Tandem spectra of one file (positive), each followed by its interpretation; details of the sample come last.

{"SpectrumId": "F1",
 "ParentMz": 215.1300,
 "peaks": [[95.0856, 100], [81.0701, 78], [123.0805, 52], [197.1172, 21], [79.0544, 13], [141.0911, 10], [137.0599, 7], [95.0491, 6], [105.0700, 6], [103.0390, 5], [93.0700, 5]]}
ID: Fragments with one fitting formula: 95.0856 C7H11+, 81.0701 C6H9+, 79.0544 C6H7+. Eluted at 3.1 min.

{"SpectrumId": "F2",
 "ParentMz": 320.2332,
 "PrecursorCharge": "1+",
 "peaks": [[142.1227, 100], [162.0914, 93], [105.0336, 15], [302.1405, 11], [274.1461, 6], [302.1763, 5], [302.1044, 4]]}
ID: Tentative formulas, best first: C18H30N3O2+ (score 0.79, explains 69%). Top candidate: [M+H]+ of C18H29N3O2. Assuming C18H30N3O2+: main product ions: 162.0914 C10H12NO+, 142.1227 C8H16NO+, 105.0336 C7H5O+. Eluted at 4.6 min.

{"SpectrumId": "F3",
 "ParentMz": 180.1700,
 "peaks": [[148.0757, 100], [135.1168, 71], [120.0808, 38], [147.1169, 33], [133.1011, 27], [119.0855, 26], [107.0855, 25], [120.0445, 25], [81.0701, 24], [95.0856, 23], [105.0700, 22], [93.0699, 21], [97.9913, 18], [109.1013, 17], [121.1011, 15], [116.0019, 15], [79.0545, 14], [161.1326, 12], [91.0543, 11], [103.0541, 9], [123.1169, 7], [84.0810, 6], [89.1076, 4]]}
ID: Not annotated. Eluted at 6.8 min.

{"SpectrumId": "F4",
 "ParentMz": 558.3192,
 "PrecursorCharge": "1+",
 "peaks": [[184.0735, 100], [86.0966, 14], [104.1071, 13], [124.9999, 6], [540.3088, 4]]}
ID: Tentatively the lipid LPC 20:5;O (C28H48NO8P, [M+H]+). Eluted at 8.2 min.
Peak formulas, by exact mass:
  86.0966 = C5H12N+
  104.1071 = C5H14NO+
  124.9999 = C2H6O4P+
  184.0735 = C5H15NO4P+
  540.3088 = C28H47NO7P+ (H2O lost)

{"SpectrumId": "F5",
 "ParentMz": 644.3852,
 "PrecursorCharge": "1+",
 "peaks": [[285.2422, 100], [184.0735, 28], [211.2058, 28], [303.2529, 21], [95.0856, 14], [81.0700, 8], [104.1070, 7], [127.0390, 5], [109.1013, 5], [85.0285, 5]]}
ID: Tentative composition C29H58NO14+. Eluted at 9.5 min.
Peak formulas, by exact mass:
  81.0700 = C6H9+
  85.0285 = C4H5O2+
  95.0856 = C7H11+
  109.1013 = C8H13+
  127.0390 = C6H7O3+
  184.0735 = C9H12O4+•
  211.2058 = C14H27O+
  285.2422 = C17H33O3+
  303.2529 = C17H35O4+

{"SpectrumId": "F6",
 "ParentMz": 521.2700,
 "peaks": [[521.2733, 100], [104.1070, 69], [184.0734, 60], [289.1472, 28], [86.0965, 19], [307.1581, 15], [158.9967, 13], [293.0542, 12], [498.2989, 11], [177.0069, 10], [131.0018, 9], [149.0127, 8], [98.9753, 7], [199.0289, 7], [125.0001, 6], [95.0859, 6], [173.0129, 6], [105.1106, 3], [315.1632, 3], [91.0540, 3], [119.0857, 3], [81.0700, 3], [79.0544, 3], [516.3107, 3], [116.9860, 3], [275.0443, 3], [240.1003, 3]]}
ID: Fragments with one fitting formula: 104.1070 C5H14NO+, 95.0859 C7H11+, 86.0965 C5H12N+. Eluted at 9.5 min.

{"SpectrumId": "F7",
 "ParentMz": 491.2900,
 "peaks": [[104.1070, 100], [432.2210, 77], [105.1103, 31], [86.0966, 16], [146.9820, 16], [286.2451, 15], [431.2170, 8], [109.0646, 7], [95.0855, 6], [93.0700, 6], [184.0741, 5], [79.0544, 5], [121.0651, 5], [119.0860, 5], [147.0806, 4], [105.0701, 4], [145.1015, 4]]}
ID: Fragments with one fitting formula: 104.1070 C5H14NO+, 95.0855 C7H11+, 93.0700 C7H9+, 86.0966 C5H12N+. Eluted at 9.7 min.

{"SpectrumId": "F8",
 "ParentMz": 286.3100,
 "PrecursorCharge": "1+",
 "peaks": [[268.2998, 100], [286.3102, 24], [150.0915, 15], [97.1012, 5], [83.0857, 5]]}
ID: [M+H]+ of C18H39NO; a weak lead is 1-aminooctadecan-4-ol, CCCCCCCCCCCCCCC(O)CCCN or something close to it. Eluted at 10.5 min.
Peak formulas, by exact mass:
  83.0857 = C6H11+
  97.1012 = C7H13+
  268.2998 = C18H38N+ (H2O lost)
  286.3102 = C18H40NO+ precursor

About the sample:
Source given for the study: environmental samples
Mass spectrometer: Q Exactive
Sample metadata: material: seawater dissolved organic matter; latitude and longitude as deposited: 34.85 N, 121.58 W; extract: PPL solid-phase extraction, methanol elution; method: C18 reverse phase, positive ESI, Q Exactive
Study: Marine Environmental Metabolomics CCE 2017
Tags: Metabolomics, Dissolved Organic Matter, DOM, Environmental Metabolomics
